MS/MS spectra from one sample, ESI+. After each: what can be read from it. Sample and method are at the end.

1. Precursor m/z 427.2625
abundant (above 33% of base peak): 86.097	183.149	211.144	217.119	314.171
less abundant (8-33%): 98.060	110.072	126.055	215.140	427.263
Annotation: By mass alone: 86.097 C5H12N+. Often a marker: 86.097 (leucine or isoleucine immonium); isomers are possible. Candidate ion formulas, none certain: C22H39N2O4S+ (91% of fragment height). RT 1.4 min.

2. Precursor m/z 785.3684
abundant (above 33% of base peak): 227.103	324.156	569.294
less abundant (8-33%): 102.055 [C4H8NO2+]	126.055 [C6H8NO2+]	133.061 [C4H9N2O3+]	195.113 [C10H15N2O2+]	199.108 [C9H15N2O3+]	437.240	552.268
Annotation: Likely formula C33H52N8O14 ([M+H]+, ion C33H53N8O14+). RT 1.7 min.

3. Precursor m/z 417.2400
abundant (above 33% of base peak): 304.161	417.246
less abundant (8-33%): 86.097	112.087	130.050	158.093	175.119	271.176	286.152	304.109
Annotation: By mass alone: 130.050 C5H8NO3+, 86.097 C5H12N+. Often a marker: 86.097 (leucine or isoleucine immonium); isomers are possible. RT 1.4 min.

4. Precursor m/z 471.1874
abundant (above 33% of base peak): 427.163	471.189 [C18H32N4NaO7S+ precursor]
less abundant (8-33%): 129.102 [C6H13N2O+]	199.069 [C6H12N2NaO4+]	244.129 [C10H18N3O4+]	286.083 [C9H17N3NaO4S+]	330.109 [C11H21N3NaO5S+]	374.136
low abundance (below 8%): 147.076 [C5H11N2O3+]	383.136 [C14H24N4NaO5S+]
Annotation: Likely CSCCC(NC(=O)C(NC(=O)C(N)C(C)O)C(C)O)C(=O)N1CCCC1C(=O)O or a close isomer (C18H32N4O7S, [M+Na]+). Likely class: Carboxylic acids and derivatives. RT 1.5 min.
Structure candidates for C18H32N4O7S [M+Na]+, most likely first: CSCCC(NC(=O)C(NC(=O)C(N)C(C)O)C(C)O)C(=O)N1CCCC1C(=O)O, p=0.73; not listed, p=0.27

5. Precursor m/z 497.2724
abundant (above 33% of base peak): 230.114 [C9H16N3O4+]
less abundant (8-33%): 127.087 [C6H11N2O+]	155.082 [C7H11N2O2+]	213.087
low abundance (below 8%): 86.097 [C5H12N+]	110.071 [C5H8N3+]	133.061 [C4H9N2O3+]	240.170	382.190	497.274 [C22H37N6O7+ precursor]
Annotation: Tentatively CCC(C)C(NC(=O)C1CCCN1C(=O)CN)C(=O)N1CCCC1C(=O)NC(CC(N)=O)C(=O)O or a related isomer (C22H36N6O7, [M+H]+). Likely class: Polypeptides. RT 1.6 min.
Structure candidates for C22H36N6O7 [M+H]+, most likely first: CCC(C)C(NC(=O)C1CCCN1C(=O)CN)C(=O)N1CCCC1C(=O)NC(CC(N)=O)C(=O)O, p=0.30; CC(C)CC(NC(=O)C1CCCN1C(=O)CN)C(=O)N1CCCC1C(=O)NC(CC(N)=O)C(=O)O (in silico), p=0.10; not listed, p=0.60

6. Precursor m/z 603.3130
abundant (above 33% of base peak): 147.077 [C5H11N2O3+]	244.129 [C10H18N3O4+]
less abundant (8-33%): 136.076 [C8H10NO+]	169.134 [C9H17N2O+]	197.129 [C10H17N2O2+]	227.103	233.129 [C13H17N2O2+]	407.193 [C19H27N4O6+]	603.315 [C29H43N6O8+ precursor]
low abundance (below 8%): 130.050 [C5H8NO3+]
Annotation: Likely CC(C)C(N)C(=O)N1CCCC1C(=O)NC(Cc1ccc(O)cc1)C(=O)N1CCCC1C(=O)NC(CCC(N)=O)C(=O)O or a close isomer (C29H42N6O8, [M+H]+). Likely class: Polypeptides. RT 1.7 min.
Structure candidates for C29H42N6O8 [M+H]+, most likely first: CC(C)C(N)C(=O)N1CCCC1C(=O)NC(Cc1ccc(O)cc1)C(=O)N1CCCC1C(=O)NC(CCC(N)=O)C(=O)O, p=0.77; not listed, p=0.23

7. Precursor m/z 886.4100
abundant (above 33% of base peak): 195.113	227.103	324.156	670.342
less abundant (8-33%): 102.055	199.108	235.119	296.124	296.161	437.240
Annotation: By mass alone: 102.055 C4H8NO2+. RT 1.8 min.

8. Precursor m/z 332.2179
abundant (above 33% of base peak): 86.097 [C5H12N+]	187.144 [C9H19N2O2+]	215.139 [C10H19N2O3+]	219.134 [C9H19N2O4+]
less abundant (8-33%): 118.087 [C5H12NO2+]	142.123 [C8H16NO+]	173.129 [C8H17N2O2+]
low abundance (below 8%): 152.107 [C9H14NO+]	197.128 [C10H17N2O2+]	201.124 [C9H17N2O3+]
Annotation: Tentatively Ile-Thr-Val, CCC(C)C(N)C(=O)NC(C(=O)NC(C(=O)O)C(C)C)C(C)O or a related isomer (C15H29N3O5, [M+H]+). Likely class: Polypeptides. RT 1.8 min.
Structure candidates for C15H29N3O5 [M+H]+, most likely first: Ile-Thr-Val, CCC(C)C(N)C(=O)NC(C(=O)NC(C(=O)O)C(C)C)C(C)O, p=0.41; Leu-Thr-Val, CC(C)CC(N)C(=O)NC(C(=O)NC(C(=O)O)C(C)C)C(C)O, p=0.07; not listed, p=0.52

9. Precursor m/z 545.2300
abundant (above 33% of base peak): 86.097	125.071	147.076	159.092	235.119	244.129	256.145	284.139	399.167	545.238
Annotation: By mass alone: 159.092 C10H11N2+, 147.076 C5H11N2O3+, 86.097 C5H12N+. Often a marker: 159.092 (tryptophan immonium), 86.097 (leucine or isoleucine immonium); isomers are possible. Candidate ion formulas, none certain: C19H37N4O14+ (94% of fragment height). RT 1.6 min.

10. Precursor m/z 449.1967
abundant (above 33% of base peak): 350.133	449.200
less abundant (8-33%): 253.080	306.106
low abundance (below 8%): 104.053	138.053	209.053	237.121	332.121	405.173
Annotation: No confident match or formula. RT 1.7 min.

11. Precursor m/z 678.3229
abundant (above 33% of base peak): 235.083	244.129	304.104	322.115	417.189
less abundant (8-33%): 147.076 [C5H11N2O3+]	217.072	407.204	435.199	678.320 [C29H44N9O10+ precursor]
Annotation: Best ion formula, uncertain: C29H44N9O10+. RT 1.4 min.

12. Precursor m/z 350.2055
abundant (above 33% of base peak): 138.053 [C5H9NNaO2+]	253.152 [C11H22N2NaO3+]	350.206 [C16H29N3NaO4+ precursor]
low abundance (below 8%): 86.097	140.068 [C5H11NNaO2+]	154.084 [C6H13NNaO2+]	164.068 [C7H11NNaO2+]	251.137
Annotation: Likely formula C16H29N3O4 ([M+Na]+, ion C16H29N3NaO4+). Likely class: Carboxylic acids and derivatives. RT 1.6 min.
Structure candidates for C16H29N3O4 [M+Na]+, most likely first: Val-Leu-Pro, CC(C)CC(NC(=O)C(N)C(C)C)C(=O)N1CCCC1C(=O)O, p=0.22; Val-Ile-Pro, CCC(C)C(NC(=O)C(N)C(C)C)C(=O)N1CCCC1C(=O)O, p=0.14; not listed, p=0.64

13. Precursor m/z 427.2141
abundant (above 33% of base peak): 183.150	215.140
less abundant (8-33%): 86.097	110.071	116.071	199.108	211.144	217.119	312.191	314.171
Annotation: By mass alone: 116.071 C5H10NO2+, 86.097 C5H12N+. RT 1.7 min.

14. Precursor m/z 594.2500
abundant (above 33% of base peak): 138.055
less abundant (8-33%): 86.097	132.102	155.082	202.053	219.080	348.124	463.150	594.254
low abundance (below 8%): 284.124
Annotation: By mass alone: 86.097 C5H12N+. Candidate ion formulas, none certain: C24H40N3O14+ (97% of fragment height). RT 1.5 min.

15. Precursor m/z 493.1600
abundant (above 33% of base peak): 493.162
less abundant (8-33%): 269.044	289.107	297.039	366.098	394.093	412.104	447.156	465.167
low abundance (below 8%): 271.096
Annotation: Mass differences fit CO to 465.167, CH2O2 to 447.156. Candidate ion formulas, none certain: C26H25N2O8+ (96% of fragment height). RT 1.7 min.

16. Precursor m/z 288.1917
abundant (above 33% of base peak): 86.097 [C5H12N+]
less abundant (8-33%): 118.086 [C5H12NO2+]	129.102 [C6H13N2O+]	171.113 [C8H15N2O2+]	175.107 [C7H15N2O3+]
low abundance (below 8%): 143.118 [C7H15N2O+]	175.120
Annotation: Tentatively Ile-Gly-Val, CCC(C)C(N)C(=O)NCC(=O)NC(C(=O)O)C(C)C or a related isomer (C13H25N3O4, [M+H]+). Likely class: Polypeptides. RT 1.6 min.
Structure candidates for C13H25N3O4 [M+H]+, most likely first: Ile-Gly-Val, CCC(C)C(N)C(=O)NCC(=O)NC(C(=O)O)C(C)C, p=0.57; Leu-Gly-Val, CC(C)CC(N)C(=O)NCC(=O)NC(C(=O)O)C(C)C, p=0.06; not listed, p=0.37

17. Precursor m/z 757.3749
abundant (above 33% of base peak): 157.097 [C7H13N2O2+]	185.092 [C8H13N2O3+]	227.103	757.375 [C32H53N8O13+ precursor]
less abundant (8-33%): 195.114 [C10H15N2O2+]	199.108 [C9H15N2O3+]	264.134 [C13H18N3O3+]	324.155	411.188	524.271
Annotation: Likely formula C32H52N8O13 ([M+H]+, ion C32H53N8O13+). RT 1.8 min.

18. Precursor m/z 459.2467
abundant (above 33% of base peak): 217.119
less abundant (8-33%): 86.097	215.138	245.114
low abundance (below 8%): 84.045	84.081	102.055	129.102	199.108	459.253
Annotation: By mass alone: 86.097 C5H12N+, 84.081 C5H10N+. RT 1.4 min.

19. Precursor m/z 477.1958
abundant (above 33% of base peak): 229.155 [C11H21N2O3+]	237.121 [C10H18N2NaO3+]	378.128	477.195 [C20H30N4NaO8+ precursor]
less abundant (8-33%): 150.055 [C8H8NO2+]	151.063 [C8H9NO2+•]	214.054	249.090	263.064	281.075
Annotation: Likely formula C20H30N4O8 ([M+Na]+, ion C20H30N4NaO8+). A better scan would help confirm this. RT 1.5 min.
Structure candidates for C20H30N4O8 [M+Na]+, most likely first: CC(C)C(NC(=O)C1CCCN1C(=O)C(CCC(=O)O)NC(=O)C1CCC(=O)N1)C(=O)O (in silico), p=0.17; not listed, p=0.83

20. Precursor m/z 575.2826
abundant (above 33% of base peak): 120.081 [C8H10N+]	217.134 [C13H17N2O+]	226.119 [C10H16N3O3+]	245.129 [C14H17N2O2+]	331.161 [C13H23N4O6+]	428.215 [C18H30N5O7+]	575.281 [C27H39N6O8+ precursor]
less abundant (8-33%): 98.060 [C5H8NO+]	216.098 [C8H14N3O4+]	217.083
Annotation: Likely NC(=O)CCC(NC(=O)C1CCCN1C(=O)C1CCCN1C(=O)C(N)Cc1ccccc1)C(=O)NC(CO)C(=O)O or a close isomer (C27H38N6O8, [M+H]+). Likely class: Polypeptides. RT 1.5 min.
Structure candidates for C27H38N6O8 [M+H]+, most likely first: NC(=O)CCC(NC(=O)C1CCCN1C(=O)C1CCCN1C(=O)C(N)Cc1ccccc1)C(=O)NC(CO)C(=O)O, p=0.78; not listed, p=0.22

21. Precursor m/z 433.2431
abundant (above 33% of base peak): 433.243 [C20H34N4NaO5+ precursor]
less abundant (8-33%): 138.053 [C5H9NNaO2+]	239.137	336.189 [C15H27N3NaO4+]
low abundance (below 8%): 84.081 [C5H10N+]	86.097 [C5H12N+]	129.102	235.105	334.175	405.248
Annotation: Tentatively CC(C)C(N)C(=O)NC(C(=O)N1CCCC1C(=O)N1CCCC1C(=O)O)C(C)C or a related isomer (C20H34N4O5, [M+Na]+). Likely class: Polypeptides. RT 1.5 min.
Structure candidates for C20H34N4O5 [M+Na]+, most likely first: CC(C)C(N)C(=O)NC(C(=O)N1CCCC1C(=O)N1CCCC1C(=O)O)C(C)C, p=0.67; not listed, p=0.33

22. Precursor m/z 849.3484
abundant (above 33% of base peak): 86.097 [C5H12N+]	203.103 [C8H15N2O4+]	231.098	244.093	245.077	346.126
less abundant (8-33%): 84.044 [C4H6NO+]	227.067	242.150 [C11H20N3O3+]	358.162
Annotation: Likely formula C33H52N8O18 ([M+H]+, ion C33H53N8O18+). RT 1.6 min.

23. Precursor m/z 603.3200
abundant (above 33% of base peak): 147.077 [C5H11N2O3+]	244.129 [C10H18N3O4+]
less abundant (8-33%): 136.076 [C8H10NO+]	169.134 [C9H17N2O+]	197.129 [C10H17N2O2+]	233.129 [C13H17N2O2+]	407.194 [C19H27N4O6+]	603.315 [C29H43N6O8+ precursor]
low abundance (below 8%): 130.050 [C5H8NO3+]	227.103
Annotation: Likely CC(C)C(N)C(=O)N1CCCC1C(=O)NC(Cc1ccc(O)cc1)C(=O)N1CCCC1C(=O)NC(CCC(N)=O)C(=O)O or a close isomer (C29H42N6O8, [M+H]+). Likely class: Polypeptides. RT 1.8 min.
Structure candidates for C29H42N6O8 [M+H]+, most likely first: CC(C)C(N)C(=O)N1CCCC1C(=O)NC(Cc1ccc(O)cc1)C(=O)N1CCCC1C(=O)NC(CCC(N)=O)C(=O)O, p=0.77; not listed, p=0.23

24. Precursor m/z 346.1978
abundant (above 33% of base peak): 86.097 [C5H12N+]	132.102 [C6H14NO2+]	169.097 [C8H13N2O2+]	187.108 [C8H15N2O3+]	201.123 [C9H17N2O3+]	215.103 [C9H15N2O4+]	247.129 [C10H19N2O5+]
less abundant (8-33%): 84.081 [C5H10N+]	144.102 [C7H14NO2+]	229.119 [C10H17N2O4+]
Annotation: Best ion formula, uncertain: C15H28N3O6+. RT 1.9 min.
Structure candidates for C15H27N3O6 [M+H]+, most likely first: Leu-Asp-Val, CC(C)CC(N)C(=O)NC(CC(=O)O)C(=O)NC(C(=O)O)C(C)C, p=0.04; Ile-Asp-Val, CCC(C)C(N)C(=O)NC(CC(=O)O)C(=O)NC(C(=O)O)C(C)C, p=0.04; Val-Asp-Ile, CCC(C)C(NC(=O)C(CC(=O)O)NC(=O)C(N)C(C)C)C(=O)O, p=0.04; Val-Asp-Leu, CC(C)CC(NC(=O)C(CC(=O)O)NC(=O)C(N)C(C)C)C(=O)O, p=0.03; not listed, p=0.85

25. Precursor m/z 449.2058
abundant (above 33% of base peak): 104.053 [C4H10NS+]	116.071 [C5H10NO2+]	185.092 [C8H13N2O3+]
less abundant (8-33%): 130.086 [C6H12NO2+]	141.066 [C6H9N2O2+]	175.108 [C7H15N2O3+]	203.103 [C8H15N2O4+]	247.111 [C10H19N2O3S+]	316.133 [C13H22N3O4S+]	350.133
Annotation: Tentatively CSCCC(NC(=O)C(NC(=O)C(N)C(C)O)C(C)O)C(=O)N1CCCC1C(=O)O or a related isomer (C18H32N4O7S, [M+H]+). Likely class: Carboxylic acids and derivatives. RT 1.5 min.
Structure candidates for C18H32N4O7S [M+H]+, most likely first: CSCCC(NC(=O)C(NC(=O)C(N)C(C)O)C(C)O)C(=O)N1CCCC1C(=O)O, p=0.54; not listed, p=0.46

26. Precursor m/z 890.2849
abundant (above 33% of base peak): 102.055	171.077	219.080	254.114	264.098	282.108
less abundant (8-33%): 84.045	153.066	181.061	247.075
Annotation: By mass alone: 102.055 C4H8NO2+, 84.045 C4H6NO+. Often a marker: 84.045 (glutamate or glutamine fragment); isomers are possible. RT 1.8 min.

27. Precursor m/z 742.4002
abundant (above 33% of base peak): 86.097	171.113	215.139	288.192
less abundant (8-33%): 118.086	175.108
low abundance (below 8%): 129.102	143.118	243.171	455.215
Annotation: By mass alone: 118.086 C5H12NO2+, 86.097 C5H12N+. Often a marker: 86.097 (leucine or isoleucine immonium); isomers are possible. RT 1.7 min.

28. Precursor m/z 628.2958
abundant (above 33% of base peak): 110.071 [C5H8N3+]	155.093 [C6H11N4O+]	235.119	249.098	266.125	363.178
less abundant (8-33%): 166.061 [C7H8N3O2+]	248.114	517.262 [C22H33N10O5+]	628.296 [C27H38N11O7+ precursor]
Annotation: Likely formula C27H37N11O7 ([M+H]+, ion C27H38N11O7+). RT 1.6 min.
Structure candidates for C27H37N11O7 [M+H]+, most likely first: NC(=O)CCC1NC(=O)C(Cc2cnc[nH]2)NC(=O)C2CCCN2C(=O)C(CCC(N)=O)NC(=O)C(Cc2cnc[nH]2)NC1=O (in silico), p=0.20; not listed, p=0.80

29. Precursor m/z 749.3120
abundant (above 33% of base peak): 120.081 [C8H10N+]	165.102 [C9H13N2O+]
less abundant (8-33%): 84.045 [C4H6NO+]	130.050 [C5H8NO3+]	147.076 [C5H11N2O3+]	242.081 [C14H12NO3+]	259.108 [C14H15N2O3+]	276.136 [C14H18N3O3+]	345.156
low abundance (below 8%): 311.089
Annotation: Best ion formula, uncertain: C32H45N8O13+. RT 1.4 min.

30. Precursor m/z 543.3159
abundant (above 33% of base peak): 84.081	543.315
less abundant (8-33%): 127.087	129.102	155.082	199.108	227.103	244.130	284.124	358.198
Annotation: By mass alone: 84.081 C5H10N+. Often a marker: 84.081 (lysine or pipecolate immonium); isomers are possible. RT 1.5 min.

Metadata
Organism: Bacillus subtilis
Mass spectrometer: Q Exactive
Medium: LB
Material: whole cells
Dataset: Bacilus subtilis fungus interaction II
Keywords: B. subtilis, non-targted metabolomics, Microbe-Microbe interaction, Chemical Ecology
